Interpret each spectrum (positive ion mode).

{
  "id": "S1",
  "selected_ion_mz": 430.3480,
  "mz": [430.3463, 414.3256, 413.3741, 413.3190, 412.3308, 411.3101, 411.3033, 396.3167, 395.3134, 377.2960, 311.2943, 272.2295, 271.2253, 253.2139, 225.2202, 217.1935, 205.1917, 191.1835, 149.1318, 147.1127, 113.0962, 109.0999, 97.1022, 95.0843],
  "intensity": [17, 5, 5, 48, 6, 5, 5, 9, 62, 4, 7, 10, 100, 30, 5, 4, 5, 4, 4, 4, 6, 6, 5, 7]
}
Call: Low-mass fragments fit 109.0999 C8H13+, 95.0843 C7H11+. Observed at 9.8 min.

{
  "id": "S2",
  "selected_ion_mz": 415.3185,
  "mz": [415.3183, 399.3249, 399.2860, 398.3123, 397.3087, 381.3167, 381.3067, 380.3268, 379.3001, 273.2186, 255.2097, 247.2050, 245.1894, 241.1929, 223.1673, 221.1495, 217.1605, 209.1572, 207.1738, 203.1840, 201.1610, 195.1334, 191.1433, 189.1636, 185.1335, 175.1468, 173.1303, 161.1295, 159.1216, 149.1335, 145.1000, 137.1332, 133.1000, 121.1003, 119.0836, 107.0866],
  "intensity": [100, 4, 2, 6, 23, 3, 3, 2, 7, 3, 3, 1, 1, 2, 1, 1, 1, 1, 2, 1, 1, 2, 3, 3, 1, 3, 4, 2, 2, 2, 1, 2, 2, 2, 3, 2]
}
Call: Neutral losses: H2O to 397.3087. Low-mass fragments fit 145.1000 C11H13+, 133.1000 C10H13+. Observed at 9.6 min.

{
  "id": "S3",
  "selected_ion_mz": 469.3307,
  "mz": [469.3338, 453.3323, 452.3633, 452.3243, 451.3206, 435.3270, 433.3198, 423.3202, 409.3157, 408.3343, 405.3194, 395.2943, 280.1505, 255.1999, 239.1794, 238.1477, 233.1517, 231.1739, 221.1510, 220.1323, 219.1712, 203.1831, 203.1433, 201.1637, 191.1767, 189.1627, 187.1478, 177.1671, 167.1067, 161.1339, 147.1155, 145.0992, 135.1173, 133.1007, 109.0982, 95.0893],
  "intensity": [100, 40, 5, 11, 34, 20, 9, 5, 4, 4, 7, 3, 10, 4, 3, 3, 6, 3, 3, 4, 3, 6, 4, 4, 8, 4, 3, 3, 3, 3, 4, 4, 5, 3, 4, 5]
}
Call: Neutral losses: H2O to 451.3206. Low-mass fragments fit 147.1155 C11H15+, 133.1007 C10H13+. Observed at 9.8 min.

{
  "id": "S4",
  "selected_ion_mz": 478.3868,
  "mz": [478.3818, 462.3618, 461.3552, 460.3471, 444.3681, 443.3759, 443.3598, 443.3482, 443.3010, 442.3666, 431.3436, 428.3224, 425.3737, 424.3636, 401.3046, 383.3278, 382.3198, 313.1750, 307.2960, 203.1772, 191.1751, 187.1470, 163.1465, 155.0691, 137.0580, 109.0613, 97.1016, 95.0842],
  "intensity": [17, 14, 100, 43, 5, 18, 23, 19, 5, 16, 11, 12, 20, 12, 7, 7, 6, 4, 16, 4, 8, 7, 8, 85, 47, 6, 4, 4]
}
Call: Neutral losses: H2O + NH3 to 443.3482, 2 H2O to 442.3666. Low-mass fragments fit 163.1465 C12H19+, 155.0691 C8H11O3+. Observed at 9.7 min.

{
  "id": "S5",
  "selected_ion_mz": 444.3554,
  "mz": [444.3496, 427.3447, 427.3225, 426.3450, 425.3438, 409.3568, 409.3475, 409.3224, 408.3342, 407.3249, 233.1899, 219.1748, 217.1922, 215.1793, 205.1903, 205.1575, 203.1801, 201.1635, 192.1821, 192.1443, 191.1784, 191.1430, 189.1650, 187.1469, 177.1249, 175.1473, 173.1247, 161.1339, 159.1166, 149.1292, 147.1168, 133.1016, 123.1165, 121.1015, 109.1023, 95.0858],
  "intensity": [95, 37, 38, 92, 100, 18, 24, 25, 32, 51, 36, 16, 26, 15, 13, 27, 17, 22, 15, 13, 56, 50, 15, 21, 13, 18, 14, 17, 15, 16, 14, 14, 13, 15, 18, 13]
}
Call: Neutral losses: H2O to 426.3450, 2 H2O to 408.3342. Low-mass fragments fit 123.1165 C9H15+. Observed at 9.6 min.

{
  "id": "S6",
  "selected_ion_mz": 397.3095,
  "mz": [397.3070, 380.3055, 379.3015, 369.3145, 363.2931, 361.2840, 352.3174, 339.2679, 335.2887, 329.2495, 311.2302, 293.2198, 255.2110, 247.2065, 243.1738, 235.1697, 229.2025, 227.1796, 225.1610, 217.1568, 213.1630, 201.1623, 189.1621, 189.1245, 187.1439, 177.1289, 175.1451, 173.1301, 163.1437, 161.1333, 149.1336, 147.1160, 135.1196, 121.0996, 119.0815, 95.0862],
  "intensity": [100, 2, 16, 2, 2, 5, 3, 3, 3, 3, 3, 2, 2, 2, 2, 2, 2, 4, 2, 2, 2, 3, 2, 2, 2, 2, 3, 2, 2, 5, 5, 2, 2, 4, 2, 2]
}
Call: Tentative composition C27H41O2+. Possibly formed in the source. Observed at 9.7 min.

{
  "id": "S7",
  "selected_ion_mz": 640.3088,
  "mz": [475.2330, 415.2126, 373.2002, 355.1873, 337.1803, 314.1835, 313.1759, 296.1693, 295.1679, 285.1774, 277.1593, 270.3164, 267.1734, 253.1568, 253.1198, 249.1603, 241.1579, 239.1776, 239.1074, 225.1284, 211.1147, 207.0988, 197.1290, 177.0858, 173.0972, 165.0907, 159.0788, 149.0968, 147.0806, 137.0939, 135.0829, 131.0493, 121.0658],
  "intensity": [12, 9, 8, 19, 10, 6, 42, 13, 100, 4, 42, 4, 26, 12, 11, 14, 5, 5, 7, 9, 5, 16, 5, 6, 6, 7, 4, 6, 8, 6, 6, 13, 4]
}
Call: C35H46NO10+; most likely C35H42O10 as [M+NH4]+. No structure assigned. Class: Prenol lipids. Estimated probability 0.85. Observed at 9.7 min.
Peak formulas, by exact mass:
  475.2330 = C29H33NO5+•
  373.2002 = C22H29O5+
  355.1873 = C22H27O4+
  337.1803 = C25H23N+•
  295.1679 = C20H23O2+
  267.1734 = C19H23O+
  253.1568 = C18H21O+
  253.1198 = C17H17O2+
  241.1579 = C17H21O+
  239.1776 = C18H23+
  165.0907 = C10H13O2+
  159.0788 = C11H11O+

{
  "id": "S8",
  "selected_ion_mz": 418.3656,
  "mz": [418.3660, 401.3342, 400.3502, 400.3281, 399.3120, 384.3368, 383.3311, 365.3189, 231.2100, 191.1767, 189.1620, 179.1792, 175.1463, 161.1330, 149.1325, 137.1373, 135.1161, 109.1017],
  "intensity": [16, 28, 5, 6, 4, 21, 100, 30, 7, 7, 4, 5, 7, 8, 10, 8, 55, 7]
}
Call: Tentative composition C27H48NO2+. This spectrum alone may not be enough to confirm it. Observed at 9.6 min.

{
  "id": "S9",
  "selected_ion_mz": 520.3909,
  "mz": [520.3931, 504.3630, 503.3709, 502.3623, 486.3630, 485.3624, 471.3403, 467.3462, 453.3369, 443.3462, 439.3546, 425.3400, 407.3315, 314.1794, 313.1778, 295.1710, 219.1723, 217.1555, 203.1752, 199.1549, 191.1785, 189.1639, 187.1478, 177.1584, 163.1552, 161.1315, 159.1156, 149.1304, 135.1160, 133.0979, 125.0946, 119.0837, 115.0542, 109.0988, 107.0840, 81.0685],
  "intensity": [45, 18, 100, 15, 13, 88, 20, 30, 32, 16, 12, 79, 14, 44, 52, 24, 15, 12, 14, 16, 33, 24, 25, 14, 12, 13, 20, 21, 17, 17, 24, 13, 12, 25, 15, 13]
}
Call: Low-mass fragments fit 161.1315 C12H17+, 159.1156 C12H15+, 135.1160 C10H15+. Observed at 9.8 min.

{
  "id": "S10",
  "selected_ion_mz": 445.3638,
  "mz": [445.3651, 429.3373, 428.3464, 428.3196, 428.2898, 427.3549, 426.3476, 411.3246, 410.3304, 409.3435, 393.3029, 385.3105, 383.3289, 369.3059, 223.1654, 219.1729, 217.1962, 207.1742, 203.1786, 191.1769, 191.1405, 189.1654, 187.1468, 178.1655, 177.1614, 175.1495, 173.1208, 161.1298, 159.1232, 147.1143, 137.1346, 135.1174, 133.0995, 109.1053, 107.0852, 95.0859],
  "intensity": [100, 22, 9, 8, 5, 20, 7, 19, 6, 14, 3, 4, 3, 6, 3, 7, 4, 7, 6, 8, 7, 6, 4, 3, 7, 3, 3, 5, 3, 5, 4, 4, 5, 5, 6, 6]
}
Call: Tentative composition C29H49O3+. This scan alone may not settle the call. Observed at 9.8 min.

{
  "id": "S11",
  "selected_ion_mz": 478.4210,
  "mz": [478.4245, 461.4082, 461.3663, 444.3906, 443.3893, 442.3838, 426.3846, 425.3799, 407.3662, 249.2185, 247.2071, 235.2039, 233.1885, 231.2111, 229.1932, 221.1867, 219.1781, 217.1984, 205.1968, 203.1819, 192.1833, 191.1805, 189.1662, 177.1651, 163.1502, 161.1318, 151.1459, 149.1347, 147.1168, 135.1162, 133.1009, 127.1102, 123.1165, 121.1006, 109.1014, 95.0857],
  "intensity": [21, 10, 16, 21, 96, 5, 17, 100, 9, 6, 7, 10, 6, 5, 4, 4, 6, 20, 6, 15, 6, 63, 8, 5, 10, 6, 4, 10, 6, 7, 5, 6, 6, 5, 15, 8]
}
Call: Low-mass fragments fit 161.1318 C12H17+, 135.1162 C10H15+, 123.1165 C9H15+, 95.0857 C7H11+. Observed at 9.4 min.

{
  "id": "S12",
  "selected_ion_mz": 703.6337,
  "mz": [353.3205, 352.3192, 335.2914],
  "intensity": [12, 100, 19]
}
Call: The ion at 352.3192 would be the monomer if this is a proton-bound dimer. Ranked ion formulas (unconfirmed): C44H83N2O4+ (62% of fragment height). Observed at 9.8 min.

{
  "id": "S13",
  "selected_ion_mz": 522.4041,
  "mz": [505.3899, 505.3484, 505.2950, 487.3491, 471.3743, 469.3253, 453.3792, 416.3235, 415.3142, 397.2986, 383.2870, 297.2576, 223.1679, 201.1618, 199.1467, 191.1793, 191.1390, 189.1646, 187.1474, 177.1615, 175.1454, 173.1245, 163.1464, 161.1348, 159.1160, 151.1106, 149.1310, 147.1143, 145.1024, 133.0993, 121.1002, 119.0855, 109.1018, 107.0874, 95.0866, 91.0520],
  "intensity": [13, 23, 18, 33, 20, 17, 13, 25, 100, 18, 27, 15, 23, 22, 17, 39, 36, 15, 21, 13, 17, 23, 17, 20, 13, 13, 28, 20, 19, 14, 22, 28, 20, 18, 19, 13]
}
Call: Low-mass fragments fit 163.1464 C12H19+, 159.1160 C12H15+, 151.1106 C10H15O+, 119.0855 C9H11+. Observed at 9.8 min.

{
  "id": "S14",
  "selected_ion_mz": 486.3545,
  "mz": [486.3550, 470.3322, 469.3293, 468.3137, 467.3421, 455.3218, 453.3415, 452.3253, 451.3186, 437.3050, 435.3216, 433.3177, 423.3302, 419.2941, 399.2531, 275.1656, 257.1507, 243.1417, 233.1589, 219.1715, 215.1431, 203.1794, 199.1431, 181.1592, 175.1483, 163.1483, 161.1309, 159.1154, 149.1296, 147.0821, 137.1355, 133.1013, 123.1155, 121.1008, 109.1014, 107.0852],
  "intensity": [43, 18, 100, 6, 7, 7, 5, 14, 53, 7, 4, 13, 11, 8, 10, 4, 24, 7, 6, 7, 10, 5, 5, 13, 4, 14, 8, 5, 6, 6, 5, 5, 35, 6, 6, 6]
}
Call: Tentative composition C30H48NO4+. Estimated probability 0.83. Observed at 9.6 min.
Peak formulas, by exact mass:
  486.3550 = C30H48NO4+ precursor
  469.3293 = C30H45O4+ (NH3 lost)
  452.3253 = C30H44O3+•
  451.3186 = C30H43O3+ (H2O + NH3 lost)
  433.3177 = C26H43NO4+•
  423.3302 = C25H45NO4+•
  257.1507 = C17H21O2+
  161.1309 = C12H17+
  159.1154 = C12H15+
  123.1155 = C9H15+
  109.1014 = C8H13+
  107.0852 = C8H11+

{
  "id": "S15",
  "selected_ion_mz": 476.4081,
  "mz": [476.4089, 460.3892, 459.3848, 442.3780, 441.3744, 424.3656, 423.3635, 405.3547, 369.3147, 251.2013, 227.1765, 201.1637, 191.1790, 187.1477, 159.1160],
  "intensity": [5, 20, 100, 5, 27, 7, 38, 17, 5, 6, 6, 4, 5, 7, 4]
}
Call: Tentative composition C30H54NO3+. This scan alone may not settle the call. Observed at 9.5 min.

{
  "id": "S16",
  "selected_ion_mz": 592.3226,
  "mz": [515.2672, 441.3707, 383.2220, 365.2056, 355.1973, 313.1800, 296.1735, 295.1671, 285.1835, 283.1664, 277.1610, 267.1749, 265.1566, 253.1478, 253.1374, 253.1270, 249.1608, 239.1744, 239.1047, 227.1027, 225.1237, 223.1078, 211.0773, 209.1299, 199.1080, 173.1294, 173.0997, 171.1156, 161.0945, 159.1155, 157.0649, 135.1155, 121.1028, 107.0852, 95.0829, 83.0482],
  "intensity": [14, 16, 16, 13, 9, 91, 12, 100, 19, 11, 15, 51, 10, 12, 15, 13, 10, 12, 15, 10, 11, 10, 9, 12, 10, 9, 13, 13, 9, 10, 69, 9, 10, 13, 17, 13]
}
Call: Low-mass fragments fit 171.1156 C13H15+, 159.1155 C12H15+, 135.1155 C10H15+, 107.0852 C8H11+. Observed at 9.8 min.

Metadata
Sample origin: Euphorbia abdelkuri
Instrument: maXis
Extract: ethyl acetate then acetonitrile
Setting: botanical garden greenhouse
Method: LC-MS/MS reverse phase C18, ESI positive, qTOF maXis II
Material: whole plant, pooled specimens
Data set: Metabolomic profiles of 43 Euphorbia species
Tags: Euphorbia, LC-MS
Repository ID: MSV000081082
